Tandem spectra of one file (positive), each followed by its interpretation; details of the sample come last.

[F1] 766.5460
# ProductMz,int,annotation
81.070,107,C6H9+
83.086,98,C6H11+
85.101,72,C6H13+
93.070,71,C7H9+
95.085,326,C7H11+
104.107,59,
105.070,50,C8H9+
109.101,264,C8H13+
119.085,66,C9H11+
121.101,58,
123.117,67,C9H15+
136.989,47,
184.072,98,
195.003,363,
201.163,65,C15H21+
267.210,69,C20H27+
285.217,61,
285.242,999,C17H33O3+
467.373,221,C28H51O5+
493.389,235,C30H53O5+
577.520,348,
766.537,95,C43H76NO10+ precursor
Interpretation: Ion formula probably C43H76NO10+. RT 12.5 min.

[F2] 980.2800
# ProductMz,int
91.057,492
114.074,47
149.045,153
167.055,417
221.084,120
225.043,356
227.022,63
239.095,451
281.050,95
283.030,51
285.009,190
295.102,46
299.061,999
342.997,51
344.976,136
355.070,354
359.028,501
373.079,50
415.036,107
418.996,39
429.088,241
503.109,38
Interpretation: Reads as siloxane background ion. RT 12.5 min.

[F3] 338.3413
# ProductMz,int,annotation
81.070,337,C6H9+
83.086,598,C6H11+
85.101,131,C6H13+
93.070,146,C7H9+
95.086,407,C7H11+
97.065,152,C6H9O+
97.101,527,C7H13+
100.076,134,C5H10NO+
107.085,150,C8H11+
109.101,200,C8H13+
111.080,178,C7H11O+
111.117,210,C8H15+
114.091,186,C6H12NO+
121.101,218,
125.096,138,C8H13O+
135.117,202,C10H15+
142.122,115,C8H16NO+
149.132,223,C11H17+
163.148,137,C12H19+
303.302,281,
321.314,422,C22H41O+
338.341,999,C22H44NO+ precursor
Interpretation: Likely formula C22H43NO ([M+H]+, ion C22H44NO+). Likely class: Fatty Acyls. RT 12.5 min.

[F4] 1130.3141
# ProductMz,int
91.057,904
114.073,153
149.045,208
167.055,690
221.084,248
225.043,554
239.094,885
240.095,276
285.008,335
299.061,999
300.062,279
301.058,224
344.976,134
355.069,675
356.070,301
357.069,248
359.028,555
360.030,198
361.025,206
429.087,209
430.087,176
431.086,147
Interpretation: Reads as siloxane background ion. RT 12.6 min.

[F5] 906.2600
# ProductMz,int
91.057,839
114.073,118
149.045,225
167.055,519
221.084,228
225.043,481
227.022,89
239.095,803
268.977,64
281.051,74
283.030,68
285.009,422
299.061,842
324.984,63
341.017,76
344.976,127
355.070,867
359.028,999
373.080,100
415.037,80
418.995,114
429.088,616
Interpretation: Reads as siloxane background ion. RT 12.6 min.

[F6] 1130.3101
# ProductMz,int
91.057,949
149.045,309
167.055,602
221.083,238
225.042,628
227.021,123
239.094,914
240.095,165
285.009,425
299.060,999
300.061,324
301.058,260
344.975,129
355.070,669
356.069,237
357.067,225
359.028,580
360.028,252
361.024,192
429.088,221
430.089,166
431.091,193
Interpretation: Reads as siloxane background ion. RT 12.7 min.

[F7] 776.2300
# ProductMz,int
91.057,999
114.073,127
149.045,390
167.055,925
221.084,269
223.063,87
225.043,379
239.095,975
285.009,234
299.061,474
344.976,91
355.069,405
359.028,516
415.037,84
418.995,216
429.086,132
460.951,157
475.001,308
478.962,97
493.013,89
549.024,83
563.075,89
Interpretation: Reads as siloxane background ion. RT 12.7 min.

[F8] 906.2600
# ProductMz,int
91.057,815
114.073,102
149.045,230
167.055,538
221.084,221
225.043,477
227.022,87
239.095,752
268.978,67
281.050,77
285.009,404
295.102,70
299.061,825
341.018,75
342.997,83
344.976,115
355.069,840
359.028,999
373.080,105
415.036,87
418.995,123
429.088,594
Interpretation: Reads as siloxane background ion. RT 12.7 min.

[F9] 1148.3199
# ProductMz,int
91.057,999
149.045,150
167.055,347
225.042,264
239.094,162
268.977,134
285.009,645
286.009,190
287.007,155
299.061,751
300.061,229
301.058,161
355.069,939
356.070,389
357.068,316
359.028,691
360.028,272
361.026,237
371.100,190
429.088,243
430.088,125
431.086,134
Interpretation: Reads as siloxane background ion. RT 12.7 min.

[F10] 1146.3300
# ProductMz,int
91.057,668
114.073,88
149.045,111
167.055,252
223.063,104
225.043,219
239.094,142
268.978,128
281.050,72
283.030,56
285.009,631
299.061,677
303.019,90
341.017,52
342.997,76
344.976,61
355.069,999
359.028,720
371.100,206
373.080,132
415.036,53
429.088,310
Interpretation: Reads as siloxane background ion. RT 12.7 min.

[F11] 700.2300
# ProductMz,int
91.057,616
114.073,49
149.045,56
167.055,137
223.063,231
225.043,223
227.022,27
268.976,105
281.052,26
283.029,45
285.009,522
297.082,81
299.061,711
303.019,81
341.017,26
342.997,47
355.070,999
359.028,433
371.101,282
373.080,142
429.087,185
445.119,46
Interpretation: Reads as siloxane background ion. RT 12.7 min.

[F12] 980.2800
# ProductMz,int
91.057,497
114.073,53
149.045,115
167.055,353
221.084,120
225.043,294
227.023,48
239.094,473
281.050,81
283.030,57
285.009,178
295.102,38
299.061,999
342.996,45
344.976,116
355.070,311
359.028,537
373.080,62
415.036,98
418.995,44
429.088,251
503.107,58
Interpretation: Reads as siloxane background ion. RT 12.7 min.

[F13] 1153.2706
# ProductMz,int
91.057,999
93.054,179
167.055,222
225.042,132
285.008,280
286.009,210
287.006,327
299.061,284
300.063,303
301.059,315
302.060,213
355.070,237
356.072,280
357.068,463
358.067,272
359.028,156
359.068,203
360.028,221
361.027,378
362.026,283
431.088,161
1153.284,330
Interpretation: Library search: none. No confident formula. Low-mass fragments fit 93.054 C3H9O3+. RT 12.8 min.

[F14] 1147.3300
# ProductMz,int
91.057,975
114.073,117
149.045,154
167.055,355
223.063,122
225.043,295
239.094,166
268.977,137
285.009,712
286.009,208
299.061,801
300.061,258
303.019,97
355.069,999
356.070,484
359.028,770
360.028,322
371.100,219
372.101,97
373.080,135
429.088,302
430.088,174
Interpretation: Reads as siloxane background ion. RT 12.8 min.

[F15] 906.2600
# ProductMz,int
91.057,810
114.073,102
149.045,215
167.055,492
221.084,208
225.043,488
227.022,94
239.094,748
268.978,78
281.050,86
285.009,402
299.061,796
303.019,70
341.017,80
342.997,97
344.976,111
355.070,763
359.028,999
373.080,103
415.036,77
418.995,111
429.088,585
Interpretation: Reads as siloxane background ion. RT 12.8 min.

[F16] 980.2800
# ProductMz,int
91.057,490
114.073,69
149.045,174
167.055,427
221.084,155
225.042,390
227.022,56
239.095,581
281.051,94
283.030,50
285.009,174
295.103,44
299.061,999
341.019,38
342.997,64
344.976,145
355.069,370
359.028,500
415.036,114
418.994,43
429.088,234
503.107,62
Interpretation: Reads as siloxane background ion. RT 12.8 min.

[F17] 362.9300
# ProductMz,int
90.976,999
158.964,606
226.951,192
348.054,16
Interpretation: Likely salt cluster ion: C2H9O10SNa6+. RT 12.8 min.

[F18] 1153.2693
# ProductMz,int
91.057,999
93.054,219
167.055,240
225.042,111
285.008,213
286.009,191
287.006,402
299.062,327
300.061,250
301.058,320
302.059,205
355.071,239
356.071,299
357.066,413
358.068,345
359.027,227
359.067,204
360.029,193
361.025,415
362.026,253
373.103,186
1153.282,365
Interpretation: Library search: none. No confident formula. Low-mass fragments fit 93.054 C3H9O3+. RT 12.9 min.

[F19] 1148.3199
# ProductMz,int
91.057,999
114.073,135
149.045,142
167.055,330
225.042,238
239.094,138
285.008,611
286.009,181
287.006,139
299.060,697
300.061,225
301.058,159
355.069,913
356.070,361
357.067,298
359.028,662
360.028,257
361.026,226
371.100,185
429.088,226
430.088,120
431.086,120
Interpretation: Reads as siloxane background ion. RT 12.9 min.

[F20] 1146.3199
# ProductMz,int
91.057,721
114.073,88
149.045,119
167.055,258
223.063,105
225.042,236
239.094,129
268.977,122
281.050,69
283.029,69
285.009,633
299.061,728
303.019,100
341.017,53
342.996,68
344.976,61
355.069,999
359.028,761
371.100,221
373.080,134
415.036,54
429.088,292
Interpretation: Reads as siloxane background ion. RT 12.9 min.

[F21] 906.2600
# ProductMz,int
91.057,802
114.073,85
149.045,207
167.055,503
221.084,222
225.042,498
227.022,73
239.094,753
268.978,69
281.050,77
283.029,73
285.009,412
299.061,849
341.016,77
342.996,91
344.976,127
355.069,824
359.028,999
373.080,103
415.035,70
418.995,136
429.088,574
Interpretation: Reads as siloxane background ion. RT 12.9 min.

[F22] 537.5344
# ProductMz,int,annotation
254.247,15,
262.252,19,
263.255,22,
281.294,303,C18H37N2+
282.278,999,C18H36NO+
299.304,223,C18H39N2O+
310.309,13,
537.534,70,C34H69N2O2+ precursor
Interpretation: Likely N-[2-(hexadecanoylamino)ethyl]hexadecanamide, CCCCCCCCCCCCCCCC(=O)NCCNC(=O)CCCCCCCCCCCCCCC or a close isomer (C34H68N2O2, [M+H]+). Likely class: Fatty Acyls. RT 13.0 min.
Possible structures for C34H68N2O2 [M+H]+ (probability): N-[2-(hexadecanoylamino)ethyl]hexadecanamide, CCCCCCCCCCCCCCCC(=O)NCCNC(=O)CCCCCCCCCCCCCCC: 0.73; 2-hexyl-N-[2-(2-hexyldecanoylamino)ethyl]decanamide, CCCCCCCCC(CCCCCC)C(=O)NCCNC(=O)C(CCCCCC)CCCCCCCC: 0.04; other: 0.23
